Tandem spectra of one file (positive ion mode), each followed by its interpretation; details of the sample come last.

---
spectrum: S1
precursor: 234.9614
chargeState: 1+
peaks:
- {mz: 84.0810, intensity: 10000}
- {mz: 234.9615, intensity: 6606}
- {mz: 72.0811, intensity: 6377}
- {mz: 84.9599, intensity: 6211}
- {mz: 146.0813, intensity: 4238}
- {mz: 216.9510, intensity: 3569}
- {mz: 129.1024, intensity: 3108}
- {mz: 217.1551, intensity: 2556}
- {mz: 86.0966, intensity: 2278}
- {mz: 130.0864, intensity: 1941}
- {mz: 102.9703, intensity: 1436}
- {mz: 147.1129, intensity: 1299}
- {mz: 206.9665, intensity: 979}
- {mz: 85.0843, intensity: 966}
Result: Reads as inorganic or metal-containing ion. A better scan would help confirm this. Retention time: 0.9 min.

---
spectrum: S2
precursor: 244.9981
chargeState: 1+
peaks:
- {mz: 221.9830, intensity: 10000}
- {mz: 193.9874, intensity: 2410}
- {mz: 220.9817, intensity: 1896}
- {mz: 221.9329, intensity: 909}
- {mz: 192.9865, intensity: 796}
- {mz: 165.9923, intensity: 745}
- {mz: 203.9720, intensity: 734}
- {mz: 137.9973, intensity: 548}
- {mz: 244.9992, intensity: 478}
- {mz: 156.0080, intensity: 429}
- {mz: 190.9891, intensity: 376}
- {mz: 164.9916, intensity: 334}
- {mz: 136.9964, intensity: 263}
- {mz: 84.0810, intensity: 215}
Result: Reads as inorganic or metal-containing ion. Retention time: 0.9 min.

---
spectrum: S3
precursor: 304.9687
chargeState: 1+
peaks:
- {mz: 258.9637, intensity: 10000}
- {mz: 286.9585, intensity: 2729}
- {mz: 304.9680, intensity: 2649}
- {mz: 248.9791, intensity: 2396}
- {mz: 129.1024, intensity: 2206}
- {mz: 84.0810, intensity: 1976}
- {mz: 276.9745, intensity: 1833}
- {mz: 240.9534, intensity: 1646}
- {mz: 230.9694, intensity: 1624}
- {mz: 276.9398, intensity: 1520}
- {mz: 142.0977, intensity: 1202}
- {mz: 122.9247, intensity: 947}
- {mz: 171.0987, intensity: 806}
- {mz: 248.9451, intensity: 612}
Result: Reads as inorganic or metal-containing ion. Retention time: 0.9 min.

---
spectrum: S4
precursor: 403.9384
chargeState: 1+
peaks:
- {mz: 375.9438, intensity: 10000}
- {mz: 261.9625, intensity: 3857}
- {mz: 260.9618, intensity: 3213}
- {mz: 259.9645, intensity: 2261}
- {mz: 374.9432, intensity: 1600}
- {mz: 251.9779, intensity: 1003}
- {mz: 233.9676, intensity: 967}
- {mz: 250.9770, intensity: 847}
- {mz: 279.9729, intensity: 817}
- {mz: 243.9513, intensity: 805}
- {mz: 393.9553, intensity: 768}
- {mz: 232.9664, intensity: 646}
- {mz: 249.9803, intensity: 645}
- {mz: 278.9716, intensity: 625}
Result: Reads as inorganic or metal-containing ion. Retention time: 0.9 min.

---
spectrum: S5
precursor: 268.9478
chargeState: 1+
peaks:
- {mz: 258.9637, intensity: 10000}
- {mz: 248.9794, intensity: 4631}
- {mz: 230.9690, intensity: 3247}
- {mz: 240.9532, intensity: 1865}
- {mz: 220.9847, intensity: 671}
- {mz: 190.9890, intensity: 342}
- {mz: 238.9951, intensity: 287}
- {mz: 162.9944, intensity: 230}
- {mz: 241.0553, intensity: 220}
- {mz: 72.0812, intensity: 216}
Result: Reads as inorganic or metal-containing ion. Retention time: 0.9 min.

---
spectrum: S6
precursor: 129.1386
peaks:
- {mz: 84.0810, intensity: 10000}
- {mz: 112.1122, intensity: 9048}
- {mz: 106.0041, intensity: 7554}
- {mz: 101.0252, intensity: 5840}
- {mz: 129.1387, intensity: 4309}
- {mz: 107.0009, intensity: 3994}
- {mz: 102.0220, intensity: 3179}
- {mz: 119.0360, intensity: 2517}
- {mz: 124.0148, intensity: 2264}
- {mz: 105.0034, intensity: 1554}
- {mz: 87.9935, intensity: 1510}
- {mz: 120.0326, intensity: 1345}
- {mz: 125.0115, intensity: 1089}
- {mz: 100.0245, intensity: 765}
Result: Likely formula C7H16N2 ([M+H]+, ion C7H17N2+). Some main peaks are unassigned, so the spectrum may be mixed. Retention time: 0.9 min.

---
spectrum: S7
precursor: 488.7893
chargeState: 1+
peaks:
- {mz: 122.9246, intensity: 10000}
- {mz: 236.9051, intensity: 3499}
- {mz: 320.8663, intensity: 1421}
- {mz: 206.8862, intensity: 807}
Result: Reads as inorganic or metal-containing ion. Retention time: 0.9 min.

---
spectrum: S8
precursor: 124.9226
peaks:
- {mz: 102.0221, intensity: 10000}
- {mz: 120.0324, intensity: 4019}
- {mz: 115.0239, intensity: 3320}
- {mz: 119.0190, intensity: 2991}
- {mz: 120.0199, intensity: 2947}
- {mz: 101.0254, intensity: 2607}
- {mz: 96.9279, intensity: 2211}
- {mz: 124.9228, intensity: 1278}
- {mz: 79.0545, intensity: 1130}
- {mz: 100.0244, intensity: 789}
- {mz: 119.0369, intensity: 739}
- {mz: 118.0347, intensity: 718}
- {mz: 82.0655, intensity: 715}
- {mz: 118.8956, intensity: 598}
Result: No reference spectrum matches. No confident formula. Neutral losses: CO to 96.9279. Retention time: 0.9 min.

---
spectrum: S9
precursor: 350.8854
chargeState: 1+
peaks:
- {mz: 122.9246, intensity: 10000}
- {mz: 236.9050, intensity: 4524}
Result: Reads as inorganic or metal-containing ion. Retention time: 1.0 min.

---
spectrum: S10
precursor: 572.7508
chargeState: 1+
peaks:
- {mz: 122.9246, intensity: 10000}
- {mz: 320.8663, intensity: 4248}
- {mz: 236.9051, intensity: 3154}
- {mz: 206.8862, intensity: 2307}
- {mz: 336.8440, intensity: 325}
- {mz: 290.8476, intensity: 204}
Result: Reads as inorganic or metal-containing ion. Retention time: 1.0 min.

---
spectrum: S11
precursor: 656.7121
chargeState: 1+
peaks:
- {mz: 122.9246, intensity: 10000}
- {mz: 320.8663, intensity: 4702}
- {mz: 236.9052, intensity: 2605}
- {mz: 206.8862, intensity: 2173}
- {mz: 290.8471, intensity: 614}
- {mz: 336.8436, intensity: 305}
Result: Reads as inorganic or metal-containing ion. Retention time: 1.0 min.

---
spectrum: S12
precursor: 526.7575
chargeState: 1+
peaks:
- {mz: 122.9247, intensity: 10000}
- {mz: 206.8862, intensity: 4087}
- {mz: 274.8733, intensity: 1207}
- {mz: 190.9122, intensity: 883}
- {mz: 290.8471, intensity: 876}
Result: Reads as inorganic or metal-containing ion. Retention time: 1.0 min.

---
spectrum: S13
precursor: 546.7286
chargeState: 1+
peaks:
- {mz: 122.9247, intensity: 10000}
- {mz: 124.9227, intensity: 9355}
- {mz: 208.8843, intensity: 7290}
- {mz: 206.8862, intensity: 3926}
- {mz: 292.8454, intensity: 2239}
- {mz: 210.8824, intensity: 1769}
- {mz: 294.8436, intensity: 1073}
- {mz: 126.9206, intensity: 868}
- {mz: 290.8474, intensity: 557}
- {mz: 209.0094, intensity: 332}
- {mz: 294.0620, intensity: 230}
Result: Reads as inorganic or metal-containing ion. Retention time: 1.0 min.

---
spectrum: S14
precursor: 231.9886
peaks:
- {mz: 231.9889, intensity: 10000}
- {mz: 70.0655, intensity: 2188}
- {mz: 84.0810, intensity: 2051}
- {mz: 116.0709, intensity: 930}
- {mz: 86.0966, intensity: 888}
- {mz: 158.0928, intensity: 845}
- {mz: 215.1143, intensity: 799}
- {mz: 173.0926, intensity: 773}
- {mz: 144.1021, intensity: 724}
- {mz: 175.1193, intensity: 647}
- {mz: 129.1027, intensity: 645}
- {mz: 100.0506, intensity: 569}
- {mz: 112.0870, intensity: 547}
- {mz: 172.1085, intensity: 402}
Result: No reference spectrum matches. No confident formula. Retention time: 1.0 min.

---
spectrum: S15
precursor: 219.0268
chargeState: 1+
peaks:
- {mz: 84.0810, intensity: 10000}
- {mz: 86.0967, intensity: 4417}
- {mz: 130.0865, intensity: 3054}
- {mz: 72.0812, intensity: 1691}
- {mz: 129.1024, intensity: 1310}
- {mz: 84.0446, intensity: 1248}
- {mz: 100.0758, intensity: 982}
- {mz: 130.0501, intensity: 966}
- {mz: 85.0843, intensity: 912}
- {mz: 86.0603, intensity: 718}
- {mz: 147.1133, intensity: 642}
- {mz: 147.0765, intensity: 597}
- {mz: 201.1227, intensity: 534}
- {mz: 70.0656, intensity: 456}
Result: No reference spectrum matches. No confident formula. Low-mass fragments fit 130.0501 C5H8NO3+, 86.0603 C4H8NO+, 84.0446 C4H6NO+. Retention time: 1.0 min.

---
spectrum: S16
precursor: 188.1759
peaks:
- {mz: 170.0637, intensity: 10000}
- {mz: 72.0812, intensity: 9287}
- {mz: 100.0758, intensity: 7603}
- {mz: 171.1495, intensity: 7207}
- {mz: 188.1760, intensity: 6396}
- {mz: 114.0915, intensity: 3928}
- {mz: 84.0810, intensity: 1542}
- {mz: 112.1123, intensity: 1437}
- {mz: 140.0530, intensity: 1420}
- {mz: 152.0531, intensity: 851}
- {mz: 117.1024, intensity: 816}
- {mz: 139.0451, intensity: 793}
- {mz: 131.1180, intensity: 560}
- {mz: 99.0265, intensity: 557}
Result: Likely N1-Acetylspermidine, CC(=O)NCCCNCCCCN (C9H21N3O, [M+H]+). Class: Carboximidic acids and derivatives. Retention time: 1.1 min.
Candidates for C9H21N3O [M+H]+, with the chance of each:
- N1-Acetylspermidine, CC(=O)NCCCNCCCCN (0.77)
- none of these (0.23)
Peaks:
- 72.0812: C4H10N+ from *CCCCN
- 84.0810: C5H10N+
- 100.0758: C5H10NO+ from *CCCNC(C)=O
- 112.1123: C7H14N+ loss of C2H8N2O
- 114.0915: C6H12NO+ loss of C3H10N2
- 117.1024: C5H13N2O+ from *NCCCNC(C)=O
- 131.1180: C6H15N2O+ from *CNCCCNC(C)=O
- 171.1495: C9H19N2O+ loss of NH3
- 188.1760: precursor

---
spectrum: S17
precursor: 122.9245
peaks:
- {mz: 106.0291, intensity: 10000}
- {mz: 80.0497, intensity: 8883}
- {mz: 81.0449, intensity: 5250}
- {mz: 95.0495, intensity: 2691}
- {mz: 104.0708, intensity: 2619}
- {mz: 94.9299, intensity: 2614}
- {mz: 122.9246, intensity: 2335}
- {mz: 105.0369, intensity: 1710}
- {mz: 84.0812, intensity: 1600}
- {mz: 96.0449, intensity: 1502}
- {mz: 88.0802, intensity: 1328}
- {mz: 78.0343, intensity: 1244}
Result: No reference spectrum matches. No confident formula. Neutral losses: CO to 94.9299. Retention time: 1.1 min.

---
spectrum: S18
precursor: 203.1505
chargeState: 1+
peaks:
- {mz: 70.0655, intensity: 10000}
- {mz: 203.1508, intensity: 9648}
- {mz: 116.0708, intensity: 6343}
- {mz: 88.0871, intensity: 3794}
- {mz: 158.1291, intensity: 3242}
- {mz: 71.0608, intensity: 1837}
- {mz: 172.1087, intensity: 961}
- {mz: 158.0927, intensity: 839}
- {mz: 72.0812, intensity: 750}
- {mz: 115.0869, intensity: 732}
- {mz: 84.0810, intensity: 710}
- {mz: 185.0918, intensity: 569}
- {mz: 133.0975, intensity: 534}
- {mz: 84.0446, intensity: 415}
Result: Tentatively Symmetric dimethylarginine, CN=C(NC)NCCCC(N)C(=O)O (C8H18N4O2, [M+H]+). Retention time: 1.1 min.
Candidates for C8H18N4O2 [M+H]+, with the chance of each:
- Symmetric dimethylarginine, CN=C(NC)NCCCC(N)C(=O)O (0.52)
- N,N-dimethylarginine, [H]N=C(NCCCC(N)C(=O)O)N(C)C (0.12)
- none of these (0.36)
Peaks:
- 70.0655: C4H8N+
- 71.0608: C3H7N2+
- 72.0812: C4H10N+
- 84.0446: C4H6NO+
- 84.0810: C5H10N+
- 88.0871: C3H10N3+
- 115.0869: C5H11N2O+ loss of C3H8N2O
- 116.0708: C5H10NO2+ loss of C3H9N3
- 133.0975: C5H13N2O2+ loss of C3H6N2
- 158.0927: C6H12N3O2+ loss of C2H7N
- 158.1291: C7H16N3O+ loss of CH3NO
- 172.1087: C7H14N3O2+ loss of CH5N
- 203.1508: precursor

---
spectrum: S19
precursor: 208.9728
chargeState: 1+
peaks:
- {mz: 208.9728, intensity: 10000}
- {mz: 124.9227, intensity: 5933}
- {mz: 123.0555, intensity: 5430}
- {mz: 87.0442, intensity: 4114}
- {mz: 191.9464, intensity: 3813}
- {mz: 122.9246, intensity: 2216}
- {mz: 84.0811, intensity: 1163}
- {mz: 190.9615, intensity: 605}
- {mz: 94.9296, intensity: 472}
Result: Reads as inorganic or metal-containing ion. A better scan would help confirm this. Retention time: 1.1 min.

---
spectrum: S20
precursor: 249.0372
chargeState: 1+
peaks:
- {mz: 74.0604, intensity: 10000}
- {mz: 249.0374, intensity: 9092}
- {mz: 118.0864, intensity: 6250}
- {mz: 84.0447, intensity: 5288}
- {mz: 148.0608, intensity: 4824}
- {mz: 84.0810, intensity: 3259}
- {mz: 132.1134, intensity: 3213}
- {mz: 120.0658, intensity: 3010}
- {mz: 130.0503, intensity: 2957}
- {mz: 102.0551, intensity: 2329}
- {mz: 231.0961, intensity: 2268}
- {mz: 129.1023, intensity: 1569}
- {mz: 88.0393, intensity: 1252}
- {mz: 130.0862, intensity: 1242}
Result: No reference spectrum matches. No confident formula. Low-mass fragments fit 130.0503 C5H8NO3+, 120.0658 C4H10NO3+, 102.0551 C4H8NO2+, 88.0393 C3H6NO2+, 84.0447 C4H6NO+, 74.0604 C3H8NO+. Commonly read as 84.0447 (glutamate or glutamine fragment), though other structures fit. Retention time: 1.1 min.

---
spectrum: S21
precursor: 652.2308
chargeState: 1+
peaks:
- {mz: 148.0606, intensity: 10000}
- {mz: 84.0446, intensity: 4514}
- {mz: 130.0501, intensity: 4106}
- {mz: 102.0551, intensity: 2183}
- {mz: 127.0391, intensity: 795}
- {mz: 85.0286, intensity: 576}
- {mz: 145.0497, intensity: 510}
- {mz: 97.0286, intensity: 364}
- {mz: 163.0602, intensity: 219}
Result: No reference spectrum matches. No confident formula. Low-mass fragments fit 130.0501 C5H8NO3+, 127.0391 C6H7O3+, 102.0551 C4H8NO2+, 85.0286 C4H5O2+, 84.0446 C4H6NO+. Commonly read as 84.0446 (glutamate or glutamine fragment), though other structures fit. Retention time: 1.2 min.

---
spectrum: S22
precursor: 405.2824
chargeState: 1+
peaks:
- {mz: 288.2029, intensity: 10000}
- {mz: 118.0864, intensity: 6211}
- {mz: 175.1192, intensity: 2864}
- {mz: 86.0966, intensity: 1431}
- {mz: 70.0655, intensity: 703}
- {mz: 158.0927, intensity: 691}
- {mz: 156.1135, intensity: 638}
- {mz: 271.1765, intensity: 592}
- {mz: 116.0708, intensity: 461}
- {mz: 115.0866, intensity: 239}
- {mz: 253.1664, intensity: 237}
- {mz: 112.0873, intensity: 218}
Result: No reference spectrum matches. Candidate ion formulas, none certain: C17H37N6O5+ (score 0.24, explains 97%). Low-mass fragments fit 158.0927 C6H12N3O2+, 156.1135 C7H14N3O+, 118.0864 C5H12NO2+, 86.0966 C5H12N+, 70.0655 C4H8N+. Retention time: 1.2 min.

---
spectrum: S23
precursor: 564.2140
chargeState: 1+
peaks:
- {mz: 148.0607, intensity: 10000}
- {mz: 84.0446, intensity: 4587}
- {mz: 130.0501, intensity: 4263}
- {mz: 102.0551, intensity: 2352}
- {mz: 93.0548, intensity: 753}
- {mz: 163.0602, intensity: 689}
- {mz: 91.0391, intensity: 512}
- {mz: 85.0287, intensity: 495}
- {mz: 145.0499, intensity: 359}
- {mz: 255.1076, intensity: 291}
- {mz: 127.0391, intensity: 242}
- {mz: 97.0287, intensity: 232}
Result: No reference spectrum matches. No confident formula. Low-mass fragments fit 130.0501 C5H8NO3+, 102.0551 C4H8NO2+, 93.0548 C3H9O3+, 91.0391 C3H7O3+, 84.0446 C4H6NO+. Commonly read as 84.0446 (glutamate or glutamine fragment), though other structures fit. Retention time: 1.2 min.

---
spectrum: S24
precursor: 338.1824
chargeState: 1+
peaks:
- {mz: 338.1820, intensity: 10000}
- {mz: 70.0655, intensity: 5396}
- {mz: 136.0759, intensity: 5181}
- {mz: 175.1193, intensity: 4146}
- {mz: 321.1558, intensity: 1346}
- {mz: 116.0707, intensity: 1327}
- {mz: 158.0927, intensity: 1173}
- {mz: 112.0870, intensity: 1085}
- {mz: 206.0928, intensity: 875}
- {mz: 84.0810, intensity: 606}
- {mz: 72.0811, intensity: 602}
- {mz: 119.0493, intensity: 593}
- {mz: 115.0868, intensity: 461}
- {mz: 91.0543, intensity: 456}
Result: [M+H]+ of C15H23N5O4; probably Kyotorphin, N=C(N)NCCCC(NC(=O)C(N)Cc1ccc(O)cc1)C(=O)O or a near isomer. Retention time: 1.2 min.
Candidates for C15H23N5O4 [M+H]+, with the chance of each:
- Kyotorphin, N=C(N)NCCCC(NC(=O)C(N)Cc1ccc(O)cc1)C(=O)O (0.80)
- none of these (0.20)
Peaks:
- 70.0655: C4H8N+
- 72.0811: C4H10N+
- 84.0810: C5H10N+
- 91.0543: C7H7+
- 112.0870: C5H10N3+
- 115.0868: C5H11N2O+
- 116.0707: C5H10NO2+
- 119.0493: C8H7O+
- 136.0759: C8H10NO+
- 158.0927: C6H12N3O2+
- 175.1193: C6H15N4O2+
- 206.0928: C10H12N3O2+
- 321.1558: C15H21N4O4+ loss of NH3
- 338.1820: precursor

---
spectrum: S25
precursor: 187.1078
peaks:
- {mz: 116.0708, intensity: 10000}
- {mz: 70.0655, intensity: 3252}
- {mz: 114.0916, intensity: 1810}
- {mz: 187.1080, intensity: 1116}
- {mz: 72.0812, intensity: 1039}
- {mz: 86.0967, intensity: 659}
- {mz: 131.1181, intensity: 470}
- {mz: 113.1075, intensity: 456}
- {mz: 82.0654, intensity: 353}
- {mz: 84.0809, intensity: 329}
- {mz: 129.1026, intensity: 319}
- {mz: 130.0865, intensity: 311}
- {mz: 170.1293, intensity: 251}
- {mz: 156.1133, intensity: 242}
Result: [M+H]+ of C8H14N2O3; probably Alanyl-proline, CC(N)C(=O)N1CCCC1C(=O)O or a near isomer. Class: Carboxylic acids and derivatives. Retention time: 1.2 min.
Candidates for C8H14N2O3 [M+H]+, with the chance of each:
- Alanyl-proline, CC(N)C(=O)N1CCCC1C(=O)O (0.76)
- none of these (0.24)
Peaks:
- 70.0655: C4H8N+
- 72.0812: C4H10N+
- 86.0967: C5H12N+
- 113.1075: C6H13N2+ loss of C2H2O3
- 114.0916: C6H12NO+ loss of C2H3NO2
- 116.0708: C5H10NO2+ loss of C3H5NO
- 131.1181: C6H15N2O+ loss of C2O2
- 187.1080: precursor

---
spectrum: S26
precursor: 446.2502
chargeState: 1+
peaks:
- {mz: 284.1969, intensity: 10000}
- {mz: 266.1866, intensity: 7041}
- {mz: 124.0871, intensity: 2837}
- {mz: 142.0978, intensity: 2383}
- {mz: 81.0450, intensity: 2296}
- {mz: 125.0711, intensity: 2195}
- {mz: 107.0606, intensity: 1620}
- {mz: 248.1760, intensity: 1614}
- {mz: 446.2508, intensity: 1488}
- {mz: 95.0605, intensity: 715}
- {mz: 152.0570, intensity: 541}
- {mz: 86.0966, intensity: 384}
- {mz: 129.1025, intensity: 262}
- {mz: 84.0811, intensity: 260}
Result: Likely formula C20H35N3O8 ([M+H]+, ion C20H36N3O8+). Retention time: 1.2 min.
Peaks:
- 81.0450: C4H5N2+
- 95.0605: C5H7N2+
- 107.0606: C6H7N2+
- 124.0871: C6H10N3+
- 125.0711: C6H9N2O+
- 142.0978: C6H12N3O+
- 248.1760: C14H22N3O+
- 266.1866: C14H24N3O2+
- 284.1969: C14H26N3O3+
- 446.2508: precursor

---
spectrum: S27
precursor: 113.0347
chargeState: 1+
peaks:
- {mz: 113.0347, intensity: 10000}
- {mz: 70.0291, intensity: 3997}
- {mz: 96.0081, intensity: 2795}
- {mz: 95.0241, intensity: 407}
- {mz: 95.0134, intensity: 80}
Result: Likely Uracil, O=c1cc[nH]c(=O)[nH]1 (C4H4N2O2, [M+H]+). Retention time: 1.3 min.
Candidates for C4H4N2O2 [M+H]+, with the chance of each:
- Uracil, O=c1cc[nH]c(=O)[nH]1 (0.80)
- none of these (0.20)
Peaks:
- 70.0291: C3H4NO+ loss of HNCO
- 95.0241: C4H3N2O+ loss of H2O
- 96.0081: C4H2NO2+ loss of NH3
- 113.0347: precursor

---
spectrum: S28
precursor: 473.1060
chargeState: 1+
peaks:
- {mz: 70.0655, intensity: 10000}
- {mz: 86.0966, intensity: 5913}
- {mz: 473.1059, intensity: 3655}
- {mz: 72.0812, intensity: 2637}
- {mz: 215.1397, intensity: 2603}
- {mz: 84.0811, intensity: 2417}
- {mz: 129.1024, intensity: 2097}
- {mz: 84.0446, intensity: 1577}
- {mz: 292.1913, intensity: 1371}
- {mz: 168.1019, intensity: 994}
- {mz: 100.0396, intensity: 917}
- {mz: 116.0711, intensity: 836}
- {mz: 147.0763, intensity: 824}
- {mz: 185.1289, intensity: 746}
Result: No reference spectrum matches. No confident formula. Low-mass fragments fit 147.0763 C5H11N2O3+, 129.1024 C6H13N2O+, 116.0711 C5H10NO2+, 100.0396 C4H6NO2+, 86.0966 C5H12N+, 84.0811 C5H10N+, 84.0446 C4H6NO+, 72.0812 C4H10N+, 70.0655 C4H8N+. Commonly read as 86.0966 (leucine or isoleucine immonium), 84.0811 (lysine or pipecolate immonium), 84.0446 (glutamate or glutamine fragment), though other structures fit. Retention time: 1.3 min.

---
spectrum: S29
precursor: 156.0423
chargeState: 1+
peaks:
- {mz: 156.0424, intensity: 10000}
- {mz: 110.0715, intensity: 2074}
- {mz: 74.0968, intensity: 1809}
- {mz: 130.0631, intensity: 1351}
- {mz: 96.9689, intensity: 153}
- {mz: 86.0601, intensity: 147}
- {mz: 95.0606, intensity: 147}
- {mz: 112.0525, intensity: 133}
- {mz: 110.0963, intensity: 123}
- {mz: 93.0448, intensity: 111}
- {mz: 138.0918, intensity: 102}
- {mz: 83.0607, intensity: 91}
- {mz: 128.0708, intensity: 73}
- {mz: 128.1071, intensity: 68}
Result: Ion formula probably C5H11KNO2+. Another ion of the same compound would help confirm this. Retention time: 1.3 min.

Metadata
Species: Solanum lycopersicum
Mass spectrometer: Q Exactive
Study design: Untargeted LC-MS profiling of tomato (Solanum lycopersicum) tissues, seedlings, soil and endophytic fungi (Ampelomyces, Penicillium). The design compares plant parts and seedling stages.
Sample: method: Scherzo column, positive ESI, Q Exactive; material: Endocarp; extract: methanol-water (1:1)
Dataset: Tomato Endophyte Positive Mode
